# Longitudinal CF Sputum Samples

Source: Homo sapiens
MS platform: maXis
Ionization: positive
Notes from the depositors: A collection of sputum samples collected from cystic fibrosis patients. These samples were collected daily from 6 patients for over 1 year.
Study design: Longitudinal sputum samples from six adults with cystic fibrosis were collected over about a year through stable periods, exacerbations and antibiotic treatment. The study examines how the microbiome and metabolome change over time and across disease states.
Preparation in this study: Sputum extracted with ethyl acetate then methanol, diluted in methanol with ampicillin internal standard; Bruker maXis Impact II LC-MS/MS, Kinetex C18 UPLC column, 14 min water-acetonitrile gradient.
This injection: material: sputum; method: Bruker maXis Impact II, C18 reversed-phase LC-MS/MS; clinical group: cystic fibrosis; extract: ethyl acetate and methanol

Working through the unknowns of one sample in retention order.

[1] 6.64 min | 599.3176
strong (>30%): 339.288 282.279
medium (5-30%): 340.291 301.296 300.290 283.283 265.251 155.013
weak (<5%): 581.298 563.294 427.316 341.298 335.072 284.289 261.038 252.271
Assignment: Composition C27H52O12P+; not identified further. This scan alone may not settle the call. Some main peaks are unassigned, so the spectrum may be mixed.

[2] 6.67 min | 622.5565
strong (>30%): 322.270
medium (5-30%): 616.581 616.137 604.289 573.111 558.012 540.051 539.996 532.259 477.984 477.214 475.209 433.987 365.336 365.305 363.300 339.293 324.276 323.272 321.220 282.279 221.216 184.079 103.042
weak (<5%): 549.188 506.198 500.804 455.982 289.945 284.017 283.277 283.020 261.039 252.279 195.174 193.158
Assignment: Best ion formula, uncertain: C42H72NO2+. This scan alone may not settle the call. Confidence 0.78.
Fragment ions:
321.220: C23H29O+
282.279: C18H36NO+
195.174: C13H23O+
193.158: C13H21O+

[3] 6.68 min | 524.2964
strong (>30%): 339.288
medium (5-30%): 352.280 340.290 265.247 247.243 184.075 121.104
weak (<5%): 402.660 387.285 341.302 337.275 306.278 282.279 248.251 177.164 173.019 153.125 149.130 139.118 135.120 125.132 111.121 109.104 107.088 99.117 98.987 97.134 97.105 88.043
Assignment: Tentatively the lipid LPS 18:1 (C24H46NO9P, [M+H]+). Confidence 0.63.
Fragment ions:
339.288: C21H39O3+
247.243: C18H31+

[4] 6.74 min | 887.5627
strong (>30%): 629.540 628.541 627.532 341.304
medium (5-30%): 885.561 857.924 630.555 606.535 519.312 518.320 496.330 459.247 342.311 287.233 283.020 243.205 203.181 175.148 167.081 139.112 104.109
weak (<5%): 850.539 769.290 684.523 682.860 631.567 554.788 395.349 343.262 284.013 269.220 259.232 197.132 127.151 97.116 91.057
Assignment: Ion C47H84O13P+, likely [M+H]+ of C47H83O13P; structure open. Confidence 0.75.
Fragment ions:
519.312: C26H48O8P+
341.304: C21H41O3+
203.181: C15H23+
175.148: C13H19+
139.112: C9H15O+

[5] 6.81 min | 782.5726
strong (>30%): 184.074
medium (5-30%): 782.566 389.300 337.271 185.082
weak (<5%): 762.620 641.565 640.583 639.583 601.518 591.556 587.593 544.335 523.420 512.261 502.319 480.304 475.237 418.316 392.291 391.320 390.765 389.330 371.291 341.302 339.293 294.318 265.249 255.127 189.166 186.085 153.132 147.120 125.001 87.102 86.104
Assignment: Tentatively the lipid PC 36:4 (C44H80NO8P, [M+H]+). Confidence 0.59.
Fragment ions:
782.566: precursor
339.293: C21H39O3+
185.082: C9H13O4+
125.001: C2H6O4P+

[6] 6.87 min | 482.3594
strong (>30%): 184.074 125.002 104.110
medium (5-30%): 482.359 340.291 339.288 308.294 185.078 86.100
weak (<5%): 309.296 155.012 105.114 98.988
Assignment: Likely the lipid LPC O-16:0 (C24H52NO6P, [M+H]+). Confidence 0.75.

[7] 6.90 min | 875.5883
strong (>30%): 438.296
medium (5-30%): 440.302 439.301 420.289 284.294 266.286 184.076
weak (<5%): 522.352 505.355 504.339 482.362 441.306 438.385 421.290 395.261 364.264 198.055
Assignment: Tentatively the lipid LPE O-16:1 (C21H44NO6P, [2M+H]+). Another ion of the same compound would help confirm this. Confidence 0.53.
Fragment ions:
284.294: C18H38NO+
266.286: C18H36N+

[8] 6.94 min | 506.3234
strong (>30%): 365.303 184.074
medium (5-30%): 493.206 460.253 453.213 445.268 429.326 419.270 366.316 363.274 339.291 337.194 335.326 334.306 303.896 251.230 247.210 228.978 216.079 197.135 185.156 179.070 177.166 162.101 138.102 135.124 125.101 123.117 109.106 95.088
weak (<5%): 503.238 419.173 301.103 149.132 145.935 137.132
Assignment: Best ion formula, uncertain: C25H49NO7P+.

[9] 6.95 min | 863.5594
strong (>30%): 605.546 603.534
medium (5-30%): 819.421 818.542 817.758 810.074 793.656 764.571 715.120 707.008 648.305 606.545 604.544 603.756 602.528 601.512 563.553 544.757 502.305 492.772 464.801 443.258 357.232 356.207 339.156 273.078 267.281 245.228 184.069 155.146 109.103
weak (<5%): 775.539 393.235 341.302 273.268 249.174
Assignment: Ion C45H84O13P+, likely [M+H]+ of C45H83O13P; structure open. Confidence 0.75.
Fragment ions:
563.553: C41H71+
357.232: C19H33O6+
339.156: C14H28O7P+
273.078: C15H13O5+
245.228: C18H29+
109.103: C8H13+

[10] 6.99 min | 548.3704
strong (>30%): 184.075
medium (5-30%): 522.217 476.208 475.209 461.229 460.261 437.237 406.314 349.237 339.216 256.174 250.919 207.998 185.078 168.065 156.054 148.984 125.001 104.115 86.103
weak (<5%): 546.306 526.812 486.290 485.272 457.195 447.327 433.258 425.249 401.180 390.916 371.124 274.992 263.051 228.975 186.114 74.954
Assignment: Tentatively the lipid LPC 20:2 (C28H54NO7P, [M+H]+). Confidence 0.58.
Fragment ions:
447.327: C24H48O5P+
186.114: C9H16NO3+
125.001: C2H6O4P+

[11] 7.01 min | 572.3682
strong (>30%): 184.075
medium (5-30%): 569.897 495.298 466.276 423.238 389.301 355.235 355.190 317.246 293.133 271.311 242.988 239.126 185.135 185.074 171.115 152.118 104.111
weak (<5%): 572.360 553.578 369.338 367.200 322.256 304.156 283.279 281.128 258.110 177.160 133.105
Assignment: Ion C30H55NO7P+, likely [M+H]+ of C30H54NO7P; structure open. Confidence 0.84.
Fragment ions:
369.338: C23H45O3+
355.190: C15H32O7P+
258.110: C8H21NO6P+
185.135: C14H17+

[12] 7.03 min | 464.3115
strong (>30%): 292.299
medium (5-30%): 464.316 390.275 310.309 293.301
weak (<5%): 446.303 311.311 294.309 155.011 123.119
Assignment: Composition C23H47NO6P+; not identified further. This scan alone may not settle the call. Confidence 0.92.
Fragment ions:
464.316: precursor
292.299: C20H38N+
155.011: C3H8O5P+

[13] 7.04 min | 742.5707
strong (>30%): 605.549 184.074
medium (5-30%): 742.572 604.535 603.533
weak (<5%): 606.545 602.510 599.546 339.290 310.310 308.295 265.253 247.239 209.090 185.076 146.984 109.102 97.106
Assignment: Ion C42H81NO7P+, likely [M+H]+ of C42H80NO7P; structure open. Confidence 0.89.
Fragment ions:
742.572: precursor
308.295: C20H38NO+
265.253: C18H33O+

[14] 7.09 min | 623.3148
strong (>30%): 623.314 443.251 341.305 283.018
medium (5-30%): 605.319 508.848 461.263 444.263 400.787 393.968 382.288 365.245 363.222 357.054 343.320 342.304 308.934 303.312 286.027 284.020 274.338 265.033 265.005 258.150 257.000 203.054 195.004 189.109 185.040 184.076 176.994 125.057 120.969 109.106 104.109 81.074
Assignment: Losses from the precursor: C6H10O5 to 461.263. By mass alone: 104.109 C5H14NO+. No formula scored well. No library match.

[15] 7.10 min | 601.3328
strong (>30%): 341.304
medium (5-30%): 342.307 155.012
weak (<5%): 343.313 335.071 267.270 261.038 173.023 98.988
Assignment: Tentatively the lipid LPI 18:0 (C27H53O12P, [M+H]+). Confidence 0.70.
Fragment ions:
341.304: C21H41O3+
155.012: C3H8O5P+

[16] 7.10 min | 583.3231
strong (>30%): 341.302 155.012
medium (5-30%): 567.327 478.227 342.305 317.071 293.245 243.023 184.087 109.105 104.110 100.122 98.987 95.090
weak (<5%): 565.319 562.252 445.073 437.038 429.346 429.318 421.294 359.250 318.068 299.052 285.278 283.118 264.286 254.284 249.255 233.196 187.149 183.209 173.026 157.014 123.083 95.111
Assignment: Best ion formula, uncertain: C27H52O11P+.
